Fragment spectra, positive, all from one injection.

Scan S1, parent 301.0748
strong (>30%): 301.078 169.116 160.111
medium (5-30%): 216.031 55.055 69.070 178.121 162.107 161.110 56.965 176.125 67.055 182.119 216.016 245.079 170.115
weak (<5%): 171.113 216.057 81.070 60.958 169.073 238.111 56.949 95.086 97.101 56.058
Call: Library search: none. No confident formula. Small ions: 97.101 C7H13+, 95.086 C7H11+, 81.070 C6H9+, 69.070 C5H9+, 67.055 C5H7+, 55.055 C4H7+. The spectrum may be mixed. RT 563 s. Energy setting: 40.

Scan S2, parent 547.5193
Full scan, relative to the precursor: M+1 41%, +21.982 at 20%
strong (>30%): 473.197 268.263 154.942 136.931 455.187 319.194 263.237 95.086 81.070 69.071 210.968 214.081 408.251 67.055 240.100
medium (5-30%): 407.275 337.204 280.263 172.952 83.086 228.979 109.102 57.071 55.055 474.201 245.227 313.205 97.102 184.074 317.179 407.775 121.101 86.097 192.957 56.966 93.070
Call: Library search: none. No confident formula. Small ions: 121.101 C9H13+, 109.102 C8H13+, 97.102 C7H13+, 95.086 C7H11+, 93.070 C7H9+, 86.097 C5H12N+, 83.086 C6H11+, 81.070 C6H9+, 69.071 C5H9+, 67.055 C5H7+, 57.071 C4H9+, 55.055 C4H7+. RT 563 s. Energy setting: 40.

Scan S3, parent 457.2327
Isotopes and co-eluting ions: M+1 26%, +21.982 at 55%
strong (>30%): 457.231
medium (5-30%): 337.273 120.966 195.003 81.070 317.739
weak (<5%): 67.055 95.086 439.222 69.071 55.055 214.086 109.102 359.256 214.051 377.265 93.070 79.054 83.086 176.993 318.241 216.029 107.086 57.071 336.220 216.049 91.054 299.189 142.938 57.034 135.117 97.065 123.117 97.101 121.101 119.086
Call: Probably LPA 18:2, C21H39O7P, as [M+Na]+. RT 563 s. Energy setting: 40.
Peak assignments: 457.231 C21H39NaO7P+ (precursor); 439.222 C21H37NaO6P+ (loss of H2O); 377.265 C21H38NaO4+ (loss of HPO3); 359.256 C21H36NaO3+ (loss of H3PO4); 337.273 C19H38NaO3+ (loss of C2HO4P); 195.003 C3H9NaO6P+; 176.993 C3H7NaO5P+; 135.117 C10H15+; 123.117 C9H15+; 121.101 C9H13+; 119.086 C9H11+; 109.102 C8H13+; 107.086 C8H11+; 97.101 C7H13+; 97.065 C6H9O+; 95.086 C7H11+; 93.070 C7H9+; 91.054 C7H7+; 83.086 C6H11+; 81.070 C6H9+; 79.054 C6H7+; 69.071 C5H9+; 67.055 C5H7+; 57.071 C4H9+; 57.034 C3H5O+; 55.055 C4H7+

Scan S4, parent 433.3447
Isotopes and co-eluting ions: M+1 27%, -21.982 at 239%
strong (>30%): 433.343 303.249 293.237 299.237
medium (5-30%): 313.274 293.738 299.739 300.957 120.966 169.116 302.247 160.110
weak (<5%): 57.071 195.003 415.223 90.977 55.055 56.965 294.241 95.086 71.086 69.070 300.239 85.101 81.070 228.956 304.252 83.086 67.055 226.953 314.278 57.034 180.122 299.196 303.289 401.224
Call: Ion formula probably C29H46NaO+. Another ion of the same compound would help confirm this. RT 564 s. Energy setting: 40.

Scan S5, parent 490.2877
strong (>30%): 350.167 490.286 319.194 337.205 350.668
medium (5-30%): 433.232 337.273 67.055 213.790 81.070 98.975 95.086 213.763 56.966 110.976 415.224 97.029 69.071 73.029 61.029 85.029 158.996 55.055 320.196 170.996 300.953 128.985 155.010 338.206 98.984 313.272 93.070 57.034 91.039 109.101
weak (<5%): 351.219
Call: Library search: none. No confident formula. Small ions: 109.101 C8H13+, 97.029 C5H5O2+, 95.086 C7H11+, 93.070 C7H9+, 91.039 C3H7O3+, 85.029 C4H5O2+, 81.070 C6H9+, 73.029 C3H5O2+, 69.071 C5H9+, 67.055 C5H7+, 61.029 C2H5O2+, 57.034 C3H5O+, 55.055 C4H7+. RT 564 s. Energy setting: 40.

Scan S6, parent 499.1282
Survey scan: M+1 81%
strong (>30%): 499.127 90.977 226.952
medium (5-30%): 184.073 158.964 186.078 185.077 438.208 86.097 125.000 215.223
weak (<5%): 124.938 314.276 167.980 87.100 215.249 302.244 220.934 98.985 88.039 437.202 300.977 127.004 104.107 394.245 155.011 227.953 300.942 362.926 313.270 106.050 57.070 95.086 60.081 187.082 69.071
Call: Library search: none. No confident formula. Small ions: 88.039 C3H6NO2+, 86.097 C5H12N+. RT 564 s. Energy setting: 40.

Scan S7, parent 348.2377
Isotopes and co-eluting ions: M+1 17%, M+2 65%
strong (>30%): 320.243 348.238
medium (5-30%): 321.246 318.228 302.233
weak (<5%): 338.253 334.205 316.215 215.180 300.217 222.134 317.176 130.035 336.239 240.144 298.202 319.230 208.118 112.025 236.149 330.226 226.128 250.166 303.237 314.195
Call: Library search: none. Tentative formulas, best first: C17H34NO6+ 0.89. If right, neutral C17H33NO6, [M+H]+. Assuming C17H34NO6+: fragments: 320.243 C16H34NO5+, 318.228 C16H32NO5+, 302.233 C16H32NO4+. Precursor loses CO to 320.243, CH2O to 318.228. RT 565 s. Energy setting: 40.

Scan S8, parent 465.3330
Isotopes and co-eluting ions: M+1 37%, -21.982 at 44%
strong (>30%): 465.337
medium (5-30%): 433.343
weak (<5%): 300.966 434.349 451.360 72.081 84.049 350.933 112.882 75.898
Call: Ion formula C29H46NaO3+; adduct and structure open. Another ion of the same compound would help confirm this. RT 565 s. Energy setting: 40.

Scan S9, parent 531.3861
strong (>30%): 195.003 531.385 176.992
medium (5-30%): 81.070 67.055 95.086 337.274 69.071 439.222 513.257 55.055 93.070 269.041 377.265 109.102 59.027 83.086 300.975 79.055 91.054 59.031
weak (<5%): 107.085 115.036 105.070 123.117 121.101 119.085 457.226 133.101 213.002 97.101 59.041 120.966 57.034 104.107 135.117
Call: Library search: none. No confident formula. Small ions: 109.102 C8H13+, 95.086 C7H11+, 93.070 C7H9+, 91.054 C7H7+, 83.086 C6H11+, 81.070 C6H9+, 79.055 C6H7+, 69.071 C5H9+, 67.055 C5H7+, 55.055 C4H7+. The spectrum may be mixed. RT 565 s. Energy setting: 40.

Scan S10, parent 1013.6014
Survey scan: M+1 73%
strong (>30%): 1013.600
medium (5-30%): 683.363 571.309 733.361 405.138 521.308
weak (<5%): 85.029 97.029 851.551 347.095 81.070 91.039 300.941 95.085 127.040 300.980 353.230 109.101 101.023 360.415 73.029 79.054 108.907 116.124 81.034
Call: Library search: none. No confident formula. Precursor loses C6H10O5 to 851.551. Small ions: 127.040 C6H7O3+, 109.101 C8H13+, 101.023 C4H5O3+, 97.029 C5H5O2+, 95.085 C7H11+, 91.039 C3H7O3+, 85.029 C4H5O2+, 81.070 C6H9+, 81.034 C5H5O+, 79.054 C6H7+, 73.029 C3H5O2+. RT 566 s. Energy setting: 40.

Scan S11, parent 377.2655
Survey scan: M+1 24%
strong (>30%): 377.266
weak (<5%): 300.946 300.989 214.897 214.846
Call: Ion formula C21H38NaO4+; adduct and structure open. Another ion of the same compound would help confirm this. RT 566 s. Energy setting: 40.

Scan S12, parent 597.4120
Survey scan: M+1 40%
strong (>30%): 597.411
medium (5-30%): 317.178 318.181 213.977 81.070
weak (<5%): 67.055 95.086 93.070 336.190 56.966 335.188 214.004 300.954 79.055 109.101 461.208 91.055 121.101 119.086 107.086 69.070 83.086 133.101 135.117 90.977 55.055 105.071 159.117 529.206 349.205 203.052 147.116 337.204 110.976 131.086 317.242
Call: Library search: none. No confident formula. Small ions: 159.117 C12H15+, 135.117 C10H15+, 133.101 C10H13+, 121.101 C9H13+, 119.086 C9H11+, 109.101 C8H13+, 107.086 C8H11+, 105.071 C8H9+, 95.086 C7H11+, 93.070 C7H9+, 91.055 C7H7+, 83.086 C6H11+, 81.070 C6H9+, 79.055 C6H7+, 69.070 C5H9+, 67.055 C5H7+, 55.055 C4H7+. RT 567 s. Energy setting: 40.

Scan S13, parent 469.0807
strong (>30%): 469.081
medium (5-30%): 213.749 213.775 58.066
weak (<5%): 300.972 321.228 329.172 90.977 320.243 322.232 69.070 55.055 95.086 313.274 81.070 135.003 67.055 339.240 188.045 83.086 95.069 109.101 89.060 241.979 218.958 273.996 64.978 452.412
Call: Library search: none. No confident formula. Small ions: 109.101 C8H13+, 95.086 C7H11+, 89.060 C4H9O2+, 83.086 C6H11+, 81.070 C6H9+, 69.070 C5H9+, 67.055 C5H7+, 58.066 C3H8N+, 55.055 C4H7+. The spectrum may be mixed. RT 567 s. Energy setting: 40.

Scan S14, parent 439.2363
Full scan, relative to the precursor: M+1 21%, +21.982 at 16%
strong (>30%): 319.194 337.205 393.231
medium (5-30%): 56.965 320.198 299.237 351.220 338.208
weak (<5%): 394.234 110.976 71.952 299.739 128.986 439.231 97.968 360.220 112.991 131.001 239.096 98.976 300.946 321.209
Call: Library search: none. Tentative formulas, best first: C21H35N4O4S+ 0.11. Precursor loses CH2O2 to 393.231. RT 567 s. Energy setting: 40.

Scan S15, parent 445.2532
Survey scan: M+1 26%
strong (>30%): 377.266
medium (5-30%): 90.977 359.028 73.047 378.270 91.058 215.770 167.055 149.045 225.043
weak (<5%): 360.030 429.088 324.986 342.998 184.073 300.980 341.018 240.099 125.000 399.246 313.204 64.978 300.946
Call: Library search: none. Tentative formulas, best first: C21H37N2O8+ 0.15. RT 567 s. Energy setting: 40.

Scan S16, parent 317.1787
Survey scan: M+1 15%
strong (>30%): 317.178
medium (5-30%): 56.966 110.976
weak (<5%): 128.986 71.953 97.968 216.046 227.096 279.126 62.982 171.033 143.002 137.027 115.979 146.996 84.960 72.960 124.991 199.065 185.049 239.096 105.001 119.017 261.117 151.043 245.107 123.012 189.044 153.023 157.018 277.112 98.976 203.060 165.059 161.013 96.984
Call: Probably not a sample metabolite as such: calcium adduct ion, CaC18H29O2+. RT 568 s. Energy setting: 40.

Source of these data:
Organism: Triticum aestivum
Acquired on: Thermo Q Exactive HF-X Orbitrap
Strain: Zhengmai 7698
Material: grain
Extract: 80% methanol
Method: positive polarity, C18
Sample: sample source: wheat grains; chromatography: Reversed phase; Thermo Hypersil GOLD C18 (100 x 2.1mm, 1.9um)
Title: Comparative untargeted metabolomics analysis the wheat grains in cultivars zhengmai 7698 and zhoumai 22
